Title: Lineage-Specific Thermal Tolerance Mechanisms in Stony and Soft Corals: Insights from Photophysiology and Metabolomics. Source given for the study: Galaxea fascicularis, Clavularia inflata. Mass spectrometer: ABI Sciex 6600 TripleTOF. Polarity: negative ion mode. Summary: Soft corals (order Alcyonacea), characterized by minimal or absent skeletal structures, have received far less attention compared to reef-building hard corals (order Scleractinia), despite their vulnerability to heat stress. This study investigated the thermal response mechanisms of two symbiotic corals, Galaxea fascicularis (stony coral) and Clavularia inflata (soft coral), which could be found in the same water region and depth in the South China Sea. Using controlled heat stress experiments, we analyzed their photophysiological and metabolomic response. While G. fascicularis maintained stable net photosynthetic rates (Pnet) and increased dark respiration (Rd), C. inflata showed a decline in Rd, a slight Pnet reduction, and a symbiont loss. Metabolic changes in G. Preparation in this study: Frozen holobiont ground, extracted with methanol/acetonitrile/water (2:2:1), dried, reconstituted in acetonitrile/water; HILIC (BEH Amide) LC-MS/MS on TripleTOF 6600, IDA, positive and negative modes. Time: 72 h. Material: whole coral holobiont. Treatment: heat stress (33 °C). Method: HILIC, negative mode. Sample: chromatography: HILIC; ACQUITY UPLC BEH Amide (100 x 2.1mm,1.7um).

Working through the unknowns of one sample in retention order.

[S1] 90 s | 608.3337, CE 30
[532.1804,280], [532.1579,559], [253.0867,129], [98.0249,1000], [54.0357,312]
Small ions: 98.0249 C4H4NO2-, 54.0357 C3H4N-.

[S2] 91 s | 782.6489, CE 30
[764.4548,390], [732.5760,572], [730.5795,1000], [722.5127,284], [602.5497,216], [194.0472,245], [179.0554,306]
Best ion formula, uncertain: C46H88NO8-.

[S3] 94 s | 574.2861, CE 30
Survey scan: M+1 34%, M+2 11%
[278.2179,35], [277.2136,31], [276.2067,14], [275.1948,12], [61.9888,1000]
Unassigned.

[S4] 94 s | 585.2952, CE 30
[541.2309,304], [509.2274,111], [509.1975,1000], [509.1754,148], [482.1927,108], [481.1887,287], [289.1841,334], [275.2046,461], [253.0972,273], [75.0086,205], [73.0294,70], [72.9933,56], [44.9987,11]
Small ions: 75.0086 C2H3O3-, 73.0294 C3H5O2-, 72.9933 C2HO3-. The spectrum may be mixed.

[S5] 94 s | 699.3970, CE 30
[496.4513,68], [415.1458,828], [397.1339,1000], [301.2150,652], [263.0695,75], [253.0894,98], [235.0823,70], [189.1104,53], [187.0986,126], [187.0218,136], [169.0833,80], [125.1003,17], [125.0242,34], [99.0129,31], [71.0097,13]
Tentatively Filipin III, CCCCCC(O)C1C(=O)OC(C)C(O)C=CC=CC=CC=CC=C(C)C(O)CC(O)CC(O)CC(O)CC(O)CC(O)CC1O (C35H58O11, [M+HCOO]-). Estimated probability 0.67.
Annotated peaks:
  m/z 415.1458 C15H27O13-
  m/z 397.1339 C15H25O12-
  m/z 301.2150 C20H29O2-
  m/z 263.0695 C17H11O3-
  m/z 235.0823 C9H15O7-
Ranked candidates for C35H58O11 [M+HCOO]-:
  Filipin III, CCCCCC(O)C1C(=O)OC(C)C(O)C=CC=CC=CC=CC=C(C)C(O)CC(O)CC(O)CC(O)CC(O)CC(O)CC1O (0.67)
  not listed (0.33)

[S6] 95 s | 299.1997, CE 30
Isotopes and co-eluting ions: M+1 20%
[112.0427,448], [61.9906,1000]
Best ion formula, uncertain: C20H27O2-. Another ion of the same compound would help confirm this. Some main peaks are unassigned, so the spectrum may be mixed.

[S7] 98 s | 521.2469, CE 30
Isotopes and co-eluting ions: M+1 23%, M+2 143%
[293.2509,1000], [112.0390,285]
Ion C22H41F3O8P-, likely [M+CF3COO]- of C20H41O6P; structure open. Another ion of the same compound would help confirm this. Estimated probability 0.84.
Annotated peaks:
  m/z 293.2509 C16H34FO3-

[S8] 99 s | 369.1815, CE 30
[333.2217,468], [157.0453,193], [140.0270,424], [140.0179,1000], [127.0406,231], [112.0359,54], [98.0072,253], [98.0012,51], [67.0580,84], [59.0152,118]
Best ion formula, uncertain: C20H30ClO4-. Another ion of the same compound would help confirm this. Some main peaks are unassigned, so the spectrum may be mixed. The spectrum may be mixed.

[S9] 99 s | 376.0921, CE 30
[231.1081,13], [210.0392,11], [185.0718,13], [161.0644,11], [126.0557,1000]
Formula candidates: C15H17F3N3O3S- 0.63. If right, neutral C15H18F3N3O3S, [M-H]-. The spectrum may be mixed.

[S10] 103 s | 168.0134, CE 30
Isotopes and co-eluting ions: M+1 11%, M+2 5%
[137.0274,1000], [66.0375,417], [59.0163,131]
Best ion formula, uncertain: C4H8NO4S-. The selected precursor is its M+2 isotope peak.

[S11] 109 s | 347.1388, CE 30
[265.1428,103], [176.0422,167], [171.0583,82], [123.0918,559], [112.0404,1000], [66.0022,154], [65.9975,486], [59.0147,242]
Best ion formula, uncertain: C21H19N2O3-. Estimated probability 0.74. The spectrum may be mixed.
Annotated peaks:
  m/z 123.0918 C7H11N2-
  m/z 112.0404 C5H6NO2-
  m/z 65.9975 C3NO-
  m/z 59.0147 C2H3O2-
Ranked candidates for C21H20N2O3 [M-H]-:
  CCOC(=O)C(C#N)C(c1ccc(OC)cc1)c1c[nH]c2ccccc12 (0.27)
  not listed (0.73)

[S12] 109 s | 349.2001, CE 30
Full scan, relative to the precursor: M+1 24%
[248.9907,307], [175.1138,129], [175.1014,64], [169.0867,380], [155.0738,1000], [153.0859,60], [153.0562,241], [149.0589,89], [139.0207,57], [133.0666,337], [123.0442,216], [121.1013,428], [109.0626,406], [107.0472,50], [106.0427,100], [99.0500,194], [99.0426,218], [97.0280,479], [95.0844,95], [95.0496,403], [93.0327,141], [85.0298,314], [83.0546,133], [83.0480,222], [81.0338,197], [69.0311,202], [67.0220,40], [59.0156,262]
The ion is C20H29O5-.

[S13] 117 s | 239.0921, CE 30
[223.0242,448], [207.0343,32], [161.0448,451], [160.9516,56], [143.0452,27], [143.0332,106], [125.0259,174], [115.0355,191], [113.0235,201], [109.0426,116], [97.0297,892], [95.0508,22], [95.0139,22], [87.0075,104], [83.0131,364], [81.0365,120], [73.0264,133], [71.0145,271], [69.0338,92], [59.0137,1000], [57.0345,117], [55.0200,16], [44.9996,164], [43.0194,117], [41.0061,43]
Best ion formula, uncertain: C12H15O5-. Estimated probability 0.77. The spectrum may be mixed.
Annotated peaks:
  m/z 161.0448 C6H9O5- loss of C6H6
  m/z 113.0235 C5H5O3- loss of C7H10O2
  m/z 97.0297 C5H5O2- loss of C7H10O3
  m/z 83.0131 C4H3O2- loss of C8H12O3
  m/z 71.0145 C3H3O2- loss of C9H12O3
  m/z 69.0338 C4H5O- loss of C8H10O4
  m/z 59.0137 C2H3O2- loss of C10H12O3
  m/z 57.0345 C3H5O- loss of C9H10O4
  m/z 43.0194 C2H3O- loss of C10H12O4

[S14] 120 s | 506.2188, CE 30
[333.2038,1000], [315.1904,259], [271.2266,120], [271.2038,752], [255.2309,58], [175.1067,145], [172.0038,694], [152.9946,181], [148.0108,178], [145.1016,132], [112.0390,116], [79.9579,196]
Best ion formula, uncertain: C29H32NO7-. A better scan would help confirm this. Some main peaks are unassigned, so the spectrum may be mixed.

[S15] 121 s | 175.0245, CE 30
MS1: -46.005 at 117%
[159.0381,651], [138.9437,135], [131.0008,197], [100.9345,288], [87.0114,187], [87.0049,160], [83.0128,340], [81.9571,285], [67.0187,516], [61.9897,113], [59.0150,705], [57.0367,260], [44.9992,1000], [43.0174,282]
The ion is C6H7O6-. A better scan would help confirm this.

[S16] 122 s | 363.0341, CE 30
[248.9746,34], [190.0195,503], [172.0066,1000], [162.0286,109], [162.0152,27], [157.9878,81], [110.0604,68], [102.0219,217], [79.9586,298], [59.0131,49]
Formula candidates: C10H12N4O9P- 0.68. If right, neutral C10H13N4O9P, [M-H]-. If C10H12N4O9P-: main product ions: 110.0604 C6H8NO-, 59.0131 C2H3O2-.

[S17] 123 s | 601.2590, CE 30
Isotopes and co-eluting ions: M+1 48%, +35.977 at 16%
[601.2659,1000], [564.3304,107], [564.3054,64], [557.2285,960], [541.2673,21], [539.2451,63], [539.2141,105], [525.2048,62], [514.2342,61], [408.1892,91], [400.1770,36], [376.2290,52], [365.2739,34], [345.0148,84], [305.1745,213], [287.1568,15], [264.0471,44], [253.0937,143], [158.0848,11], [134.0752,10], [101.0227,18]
Unknown.

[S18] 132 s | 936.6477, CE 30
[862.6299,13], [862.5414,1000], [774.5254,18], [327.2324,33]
Best ion formula, uncertain: C53H93NO10P-. The selected precursor is its M+2 isotope peak.

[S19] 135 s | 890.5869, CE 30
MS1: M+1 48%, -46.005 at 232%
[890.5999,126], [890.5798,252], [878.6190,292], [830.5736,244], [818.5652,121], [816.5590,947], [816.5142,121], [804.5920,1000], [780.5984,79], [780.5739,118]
Best ion formula, uncertain: C50H85NO10P-. A better scan would help confirm this.
